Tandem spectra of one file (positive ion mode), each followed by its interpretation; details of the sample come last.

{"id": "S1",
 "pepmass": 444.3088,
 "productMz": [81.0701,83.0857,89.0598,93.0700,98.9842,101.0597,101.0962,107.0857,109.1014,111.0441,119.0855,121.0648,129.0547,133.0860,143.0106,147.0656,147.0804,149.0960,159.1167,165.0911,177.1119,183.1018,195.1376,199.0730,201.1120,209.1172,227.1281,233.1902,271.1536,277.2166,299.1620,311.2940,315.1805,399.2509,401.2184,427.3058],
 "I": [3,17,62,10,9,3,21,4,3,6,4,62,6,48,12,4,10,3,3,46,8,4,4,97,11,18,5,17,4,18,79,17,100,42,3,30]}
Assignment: Ion formula probably C20H47NO7P+. A better scan would help confirm this. Observed at 10.5 min.
Peak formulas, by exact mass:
- 83.0857 = C6H11+
- 89.0598 = C4H9O2+
- 93.0700 = C7H9+
- 98.9842 = H4O4P+
- 101.0962 = C6H13O+
- 111.0441 = C6H7O2+
- 121.0648 = C8H9O+
- 133.0860 = C6H13O3+
- 143.0106 = C2H8O5P+
- 147.0656 = C6H11O4+
- 147.0804 = C10H11O+
- 165.0911 = C10H13O2+
- 177.1119 = C8H17O4+
- 199.0730 = C6H16O5P+
- 201.1120 = C10H17O4+
- 209.1172 = C12H17O3+
- 227.1281 = C12H19O4+
- 233.1902 = C16H25O+
- 277.2166 = C18H29O2+
- 299.1620 = C12H28O6P+
- 399.2509 = C18H40O7P+ loss of C2H7N

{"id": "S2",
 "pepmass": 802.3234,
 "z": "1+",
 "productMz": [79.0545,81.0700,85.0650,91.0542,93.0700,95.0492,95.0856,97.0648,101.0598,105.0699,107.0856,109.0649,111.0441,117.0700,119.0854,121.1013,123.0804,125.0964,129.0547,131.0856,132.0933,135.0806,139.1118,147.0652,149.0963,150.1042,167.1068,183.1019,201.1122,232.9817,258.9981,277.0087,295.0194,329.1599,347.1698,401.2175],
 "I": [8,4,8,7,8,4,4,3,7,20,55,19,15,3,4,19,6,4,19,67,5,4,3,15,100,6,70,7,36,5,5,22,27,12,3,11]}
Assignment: Low-mass fragments fit 167.1068 C10H15O2+, 149.0963 C10H13O+, 147.0652 C6H11O4+, 131.0856 C10H11+, 123.0804 C8H11O+, 121.1013 C9H13+, 111.0441 C6H7O2+, 109.0649 C7H9O+, 107.0856 C8H11+, 105.0699 C8H9+, 101.0598 C5H9O2+, 93.0700 C7H9+, 91.0542 C7H7+, 85.0650 C5H9O+, 79.0545 C6H7+. Observed at 10.5 min.

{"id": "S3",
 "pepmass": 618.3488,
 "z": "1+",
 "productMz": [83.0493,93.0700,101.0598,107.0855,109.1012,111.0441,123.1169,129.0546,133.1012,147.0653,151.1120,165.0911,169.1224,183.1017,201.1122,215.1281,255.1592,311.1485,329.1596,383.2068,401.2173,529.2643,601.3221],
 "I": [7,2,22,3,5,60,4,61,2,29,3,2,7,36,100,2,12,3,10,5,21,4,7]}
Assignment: [M+NH4]+ of C30H48O12, probably (AA-BD)3 cyclic, O=C1CCCCC(=O)OCCCCOC(=O)CCCCC(=O)OCCCCOC(=O)CCCCC(=O)OCCCCO1. Class: Carboxylic acids and derivatives. Observed at 10.6 min.
Candidates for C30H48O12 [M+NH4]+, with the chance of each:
- (AA-BD)3 cyclic, O=C1CCCCC(=O)OCCCCOC(=O)CCCCC(=O)OCCCCOC(=O)CCCCC(=O)OCCCCO1 81%
- something else 19%
Peak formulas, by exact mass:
- 83.0493 = C5H7O+
- 101.0598 = C5H9O2+
- 109.1012 = C8H13+
- 111.0441 = C6H7O2+
- 147.0653 = C6H11O4+
- 169.1224 = C10H17O2+
- 183.1017 = C10H15O3+
- 201.1122 = C10H17O4+
- 255.1592 = C14H23O4+
- 329.1596 = C16H25O7+
- 383.2068 = C20H31O7+
- 401.2173 = C20H33O8+
- 529.2643 = C26H41O11+ loss of C4H11NO
- 601.3221 = C30H49O12+ loss of NH3

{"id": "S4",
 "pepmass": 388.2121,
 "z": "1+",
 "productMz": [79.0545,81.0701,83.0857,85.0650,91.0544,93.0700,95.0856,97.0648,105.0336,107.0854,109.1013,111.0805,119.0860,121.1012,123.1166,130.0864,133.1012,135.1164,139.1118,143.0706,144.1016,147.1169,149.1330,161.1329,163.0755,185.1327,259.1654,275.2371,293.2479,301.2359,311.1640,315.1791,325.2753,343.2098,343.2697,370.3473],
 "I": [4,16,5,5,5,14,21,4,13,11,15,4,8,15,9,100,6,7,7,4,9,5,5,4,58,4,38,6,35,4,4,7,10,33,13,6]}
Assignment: The ion is C22H30NO5+. A better scan would help confirm this. Observed at 10.6 min.
Peak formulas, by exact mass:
- 79.0545 = C6H7+
- 81.0701 = C6H9+
- 83.0857 = C6H11+
- 85.0650 = C5H9O+
- 91.0544 = C7H7+
- 93.0700 = C7H9+
- 95.0856 = C7H11+
- 97.0648 = C6H9O+
- 105.0336 = C7H5O+
- 107.0854 = C8H11+
- 109.1013 = C8H13+
- 119.0860 = C9H11+
- 121.1012 = C9H13+
- 123.1166 = C9H15+
- 133.1012 = C10H13+
- 135.1164 = C10H15+
- 139.1118 = C9H15O+
- 147.1169 = C11H15+
- 149.1330 = C11H17+
- 163.0755 = C10H11O2+

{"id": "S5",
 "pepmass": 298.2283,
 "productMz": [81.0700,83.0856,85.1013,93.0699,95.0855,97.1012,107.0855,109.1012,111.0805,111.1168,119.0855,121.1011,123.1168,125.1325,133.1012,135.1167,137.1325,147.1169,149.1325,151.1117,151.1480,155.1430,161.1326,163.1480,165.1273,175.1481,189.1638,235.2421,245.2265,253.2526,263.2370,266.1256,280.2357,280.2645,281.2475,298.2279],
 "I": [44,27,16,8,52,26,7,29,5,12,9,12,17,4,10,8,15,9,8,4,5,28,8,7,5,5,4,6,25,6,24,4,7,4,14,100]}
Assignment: Low-mass fragments fit 163.1480 C12H19+, 161.1326 C12H17+, 151.1480 C11H19+, 149.1325 C11H17+, 147.1169 C11H15+, 137.1325 C10H17+, 135.1167 C10H15+, 133.1012 C10H13+, 125.1325 C9H17+, 123.1168 C9H15+, 121.1011 C9H13+, 119.0855 C9H11+, 111.1168 C8H15+, 109.1012 C8H13+, 107.0855 C8H11+, 97.1012 C7H13+, 95.0855 C7H11+, 93.0699 C7H9+, 85.1013 C6H13+, 83.0856 C6H11+, 81.0700 C6H9+. Observed at 10.6 min.

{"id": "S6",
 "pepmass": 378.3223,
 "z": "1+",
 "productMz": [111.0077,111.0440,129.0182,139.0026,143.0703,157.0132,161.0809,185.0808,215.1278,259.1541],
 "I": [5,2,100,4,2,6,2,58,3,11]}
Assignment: Ion formula probably C20H44NO5+. A better scan would help confirm this. Observed at 10.6 min.

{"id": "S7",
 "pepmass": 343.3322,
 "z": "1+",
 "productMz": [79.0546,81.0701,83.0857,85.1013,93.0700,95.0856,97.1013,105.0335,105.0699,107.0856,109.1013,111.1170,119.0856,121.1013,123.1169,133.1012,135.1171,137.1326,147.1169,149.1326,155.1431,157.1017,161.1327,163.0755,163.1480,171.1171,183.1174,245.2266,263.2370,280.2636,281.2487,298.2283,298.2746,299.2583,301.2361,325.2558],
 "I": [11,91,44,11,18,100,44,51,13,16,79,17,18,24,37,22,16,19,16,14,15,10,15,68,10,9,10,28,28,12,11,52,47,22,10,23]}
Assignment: Ion formula probably C20H43N2O2+. This spectrum alone may not be enough to confirm it. Observed at 10.6 min.
Peak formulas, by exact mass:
- 79.0546 = C6H7+
- 81.0701 = C6H9+
- 83.0857 = C6H11+
- 85.1013 = C6H13+
- 93.0700 = C7H9+
- 95.0856 = C7H11+
- 97.1013 = C7H13+
- 105.0699 = C8H9+
- 107.0856 = C8H11+
- 109.1013 = C8H13+
- 111.1170 = C8H15+
- 119.0856 = C9H11+
- 121.1013 = C9H13+
- 123.1169 = C9H15+
- 133.1012 = C10H13+
- 135.1171 = C10H15+
- 137.1326 = C10H17+
- 147.1169 = C11H15+
- 149.1326 = C11H17+
- 155.1431 = C10H19O+
- 161.1327 = C12H17+
- 163.1480 = C12H19+
- 280.2636 = C18H34NO+ loss of C2H9NO
- 298.2746 = C18H36NO2+ loss of C2H7N

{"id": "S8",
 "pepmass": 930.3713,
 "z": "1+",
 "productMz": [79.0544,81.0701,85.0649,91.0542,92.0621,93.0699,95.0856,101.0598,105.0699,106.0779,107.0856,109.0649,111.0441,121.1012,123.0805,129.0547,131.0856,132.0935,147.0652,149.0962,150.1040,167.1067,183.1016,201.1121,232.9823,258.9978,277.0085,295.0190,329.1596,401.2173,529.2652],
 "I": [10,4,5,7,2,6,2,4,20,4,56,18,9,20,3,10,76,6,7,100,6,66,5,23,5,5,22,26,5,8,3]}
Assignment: Low-mass fragments fit 167.1067 C10H15O2+, 149.0962 C10H13O+, 147.0652 C6H11O4+, 131.0856 C10H11+, 121.1012 C9H13+, 111.0441 C6H7O2+, 109.0649 C7H9O+, 107.0856 C8H11+, 105.0699 C8H9+, 93.0699 C7H9+, 91.0542 C7H7+, 85.0649 C5H9O+, 79.0544 C6H7+. Observed at 10.6 min.

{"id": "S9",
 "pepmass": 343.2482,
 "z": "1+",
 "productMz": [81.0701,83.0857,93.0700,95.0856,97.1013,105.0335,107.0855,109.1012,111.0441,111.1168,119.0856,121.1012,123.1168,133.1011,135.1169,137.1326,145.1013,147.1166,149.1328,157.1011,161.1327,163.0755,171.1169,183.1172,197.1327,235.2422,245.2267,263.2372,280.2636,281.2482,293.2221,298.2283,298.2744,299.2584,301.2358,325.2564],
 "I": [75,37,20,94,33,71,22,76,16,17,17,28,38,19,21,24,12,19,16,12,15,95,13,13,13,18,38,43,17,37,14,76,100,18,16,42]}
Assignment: Ion formula probably C19H35O5+. A better scan would help confirm this. Observed at 10.6 min.
Peak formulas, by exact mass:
- 81.0701 = C6H9+
- 83.0857 = C6H11+
- 93.0700 = C7H9+
- 95.0856 = C7H11+
- 97.1013 = C7H13+
- 105.0335 = C7H5O+
- 107.0855 = C8H11+
- 109.1012 = C8H13+
- 111.0441 = C6H7O2+
- 111.1168 = C8H15+
- 119.0856 = C9H11+
- 121.1012 = C9H13+
- 123.1168 = C9H15+
- 133.1011 = C10H13+
- 135.1169 = C10H15+
- 137.1326 = C10H17+
- 145.1013 = C11H13+
- 147.1166 = C11H15+
- 149.1328 = C11H17+
- 157.1011 = C12H13+
- 161.1327 = C12H17+
- 163.0755 = C10H11O2+
- 171.1169 = C13H15+
- 183.1172 = C14H15+
- 235.2422 = C17H31+
- 245.2267 = C18H29+ loss of CH6O5
- 263.2372 = C18H31O+ loss of CH4O4
- 281.2482 = C18H33O2+ loss of CH2O3
- 299.2584 = C18H35O3+ loss of CO2

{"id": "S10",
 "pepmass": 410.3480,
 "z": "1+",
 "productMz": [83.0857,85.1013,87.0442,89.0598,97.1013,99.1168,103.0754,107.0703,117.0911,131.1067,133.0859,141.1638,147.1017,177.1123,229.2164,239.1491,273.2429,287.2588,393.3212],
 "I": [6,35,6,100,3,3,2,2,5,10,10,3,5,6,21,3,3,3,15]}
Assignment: Tentatively 2-[2-[2-[2-(2-undecoxyethoxy)ethoxy]ethoxy]ethoxy]ethanol, CCCCCCCCCCCOCCOCCOCCOCCOCCO or a related isomer (C21H44O6, [M+NH4]+). Class: Organooxygen compounds. Observed at 10.6 min.
Peak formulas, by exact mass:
- 83.0857 = C6H11+
- 85.1013 = C6H13+
- 87.0442 = C4H7O2+
- 117.0911 = C6H13O2+
- 131.1067 = C7H15O2+
- 147.1017 = C7H15O3+
- 393.3212 = C21H45O6+ loss of NH3

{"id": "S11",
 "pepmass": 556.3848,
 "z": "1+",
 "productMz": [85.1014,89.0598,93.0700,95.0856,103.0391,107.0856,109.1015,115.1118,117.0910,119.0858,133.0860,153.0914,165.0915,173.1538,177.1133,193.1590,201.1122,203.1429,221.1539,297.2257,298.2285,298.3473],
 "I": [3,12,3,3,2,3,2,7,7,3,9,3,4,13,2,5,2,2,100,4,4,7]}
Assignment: Likely formula C30H50O8 ([M+NH4]+, ion C30H54NO8+). A better scan would help confirm this. Observed at 10.7 min.
Peak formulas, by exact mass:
- 115.1118 = C7H15O+
- 117.0910 = C6H13O2+
- 165.0915 = C10H13O2+
- 173.1538 = C10H21O2+
- 193.1590 = C13H21O+
- 221.1539 = C14H21O2+
- 298.3473 = C20H44N+

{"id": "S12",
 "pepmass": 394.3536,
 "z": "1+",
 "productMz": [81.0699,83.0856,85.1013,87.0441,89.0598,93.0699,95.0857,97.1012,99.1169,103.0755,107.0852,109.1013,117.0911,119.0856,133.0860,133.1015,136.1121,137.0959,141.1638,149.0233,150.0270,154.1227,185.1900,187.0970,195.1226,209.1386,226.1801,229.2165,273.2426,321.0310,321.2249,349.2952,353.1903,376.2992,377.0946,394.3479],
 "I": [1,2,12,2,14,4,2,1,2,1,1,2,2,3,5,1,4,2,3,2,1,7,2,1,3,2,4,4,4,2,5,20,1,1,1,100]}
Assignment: Precursor loses C2H7N to 349.2952. Low-mass fragments fit 154.1227 C9H16NO+, 141.1638 C10H21+, 137.0959 C9H13O+, 136.1121 C9H14N+, 133.1015 C10H13+, 133.0860 C6H13O3+, 119.0856 C9H11+, 117.0911 C6H13O2+, 109.1013 C8H13+, 107.0852 C8H11+, 103.0755 C5H11O2+, 99.1169 C7H15+, 97.1012 C7H13+, 95.0857 C7H11+, 93.0699 C7H9+, 89.0598 C4H9O2+, 87.0441 C4H7O2+, 85.1013 C6H13+, 83.0856 C6H11+, 81.0699 C6H9+. Possible markers: 133.0860 (polyethylene glycol unit), 89.0598 (polyethylene glycol unit). Observed at 10.7 min.

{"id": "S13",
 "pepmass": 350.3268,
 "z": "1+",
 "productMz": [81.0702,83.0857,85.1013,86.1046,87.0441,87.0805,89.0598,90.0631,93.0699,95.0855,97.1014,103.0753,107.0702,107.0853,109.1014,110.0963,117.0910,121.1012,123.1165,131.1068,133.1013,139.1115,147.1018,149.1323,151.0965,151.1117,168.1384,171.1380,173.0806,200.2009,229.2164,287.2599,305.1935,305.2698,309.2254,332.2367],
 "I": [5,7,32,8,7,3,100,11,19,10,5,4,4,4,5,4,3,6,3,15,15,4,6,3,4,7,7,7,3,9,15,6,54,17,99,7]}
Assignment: Ion formula probably C19H44NO4+. Observed at 10.7 min.
Peak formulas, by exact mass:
- 81.0702 = C6H9+
- 83.0857 = C6H11+
- 85.1013 = C6H13+
- 87.0441 = C4H7O2+
- 93.0699 = C7H9+
- 95.0855 = C7H11+
- 97.1014 = C7H13+
- 109.1014 = C8H13+
- 121.1012 = C9H13+
- 131.1068 = C7H15O2+
- 133.1013 = C10H13+
- 147.1018 = C7H15O3+
- 151.0965 = C6H15O4+
- 151.1117 = C10H15O+
- 168.1384 = C10H18NO+
- 171.1380 = C10H19O2+
- 305.2698 = C17H37O4+ loss of C2H7N

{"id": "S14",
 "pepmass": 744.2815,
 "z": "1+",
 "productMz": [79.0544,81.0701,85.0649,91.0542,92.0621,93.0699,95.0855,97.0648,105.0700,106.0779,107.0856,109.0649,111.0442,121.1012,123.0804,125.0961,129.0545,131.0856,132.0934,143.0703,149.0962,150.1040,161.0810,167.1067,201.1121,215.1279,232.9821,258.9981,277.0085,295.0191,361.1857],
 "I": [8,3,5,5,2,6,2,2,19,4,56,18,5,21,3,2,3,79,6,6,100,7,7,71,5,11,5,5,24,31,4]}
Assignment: Low-mass fragments fit 167.1067 C10H15O2+, 161.0810 C7H13O4+, 149.0962 C10H13O+, 143.0703 C7H11O3+, 131.0856 C10H11+, 121.1012 C9H13+, 109.0649 C7H9O+, 107.0856 C8H11+, 105.0700 C8H9+, 93.0699 C7H9+, 91.0542 C7H7+, 85.0649 C5H9O+, 79.0544 C6H7+. Observed at 10.7 min.

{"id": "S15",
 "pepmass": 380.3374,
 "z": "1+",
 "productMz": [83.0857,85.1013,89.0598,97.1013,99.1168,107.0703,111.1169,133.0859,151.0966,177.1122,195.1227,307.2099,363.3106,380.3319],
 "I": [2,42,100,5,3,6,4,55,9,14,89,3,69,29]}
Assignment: Likely 3,6,9,12-Tetraoxatetracosan-1-ol, CCCCCCCCCCCCOCCOCCOCCOCCO or a close isomer (C20H42O5, [M+NH4]+). Class: Organooxygen compounds. Observed at 10.7 min.
Candidates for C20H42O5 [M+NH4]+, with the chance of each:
- 3,6,9,12-Tetraoxatetracosan-1-ol, CCCCCCCCCCCCOCCOCCOCCOCCO 83%
- 2-[2-[2-[2-(3-methylundecoxy)ethoxy]ethoxy]ethoxy]ethanol, CCCCCCCCC(C)CCOCCOCCOCCOCCO 6%
- something else 11%
Peak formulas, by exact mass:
- 85.1013 = C6H13+
- 97.1013 = C7H13+
- 107.0703 = C4H11O3+
- 151.0966 = C6H15O4+
- 195.1227 = C8H19O5+
- 363.3106 = C20H43O5+ loss of NH3

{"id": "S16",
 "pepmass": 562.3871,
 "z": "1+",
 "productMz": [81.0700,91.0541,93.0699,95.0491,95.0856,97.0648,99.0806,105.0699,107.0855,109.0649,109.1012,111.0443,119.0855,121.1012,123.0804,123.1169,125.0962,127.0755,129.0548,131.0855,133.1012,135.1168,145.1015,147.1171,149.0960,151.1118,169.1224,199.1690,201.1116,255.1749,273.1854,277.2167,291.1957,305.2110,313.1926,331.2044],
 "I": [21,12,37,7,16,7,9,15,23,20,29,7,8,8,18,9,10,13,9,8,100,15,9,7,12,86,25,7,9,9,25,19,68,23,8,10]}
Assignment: Ranked ion formulas (unconfirmed): C29H57NO7P+ 0.81. If right, neutral C29H56NO7P, [M+H]+. Assuming C29H57NO7P+: assigned ions: 331.2044 C17H32O4P+, 313.1926 C17H30O3P+, 305.2110 C19H29O3+, 291.1957 C18H27O3+, 277.2167 C18H29O2+, 273.1854 C18H25O2+, 255.1749 C18H23O+, 201.1116 C10H17O4+, 199.1690 C12H23O2+, 169.1224 C10H17O2+, 151.1118 C10H15O+, 149.0960 C10H13O+, 147.1171 C11H15+, 145.1015 C11H13+, 135.1168 C10H15+, 133.1012 C10H13+, 131.0855 C10H11+, 127.0755 C7H11O2+, 125.0962 C8H13O+, 123.1169 C9H15+, 123.0804 C8H11O+, 121.1012 C9H13+, 119.0855 C9H11+, 111.0443 C6H7O2+, 109.1012 C8H13+, 109.0649 C7H9O+, 107.0855 C8H11+, 105.0699 C8H9+, 99.0806 C6H11O+, 97.0648 C6H9O+, 95.0856 C7H11+, 95.0491 C6H7O+, 93.0699 C7H9+, 91.0541 C7H7+, 81.0700 C6H9+. Observed at 10.7 min.

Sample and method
Source given for the study: environmental samples
MS platform: Q Exactive
Study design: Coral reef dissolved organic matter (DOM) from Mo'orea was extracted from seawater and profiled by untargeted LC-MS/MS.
Setting: coral reef, Mo'orea
Material: seawater DOM (PPL extract)
Method: Q Exactive LC-MS/MS, PPL extract
Study: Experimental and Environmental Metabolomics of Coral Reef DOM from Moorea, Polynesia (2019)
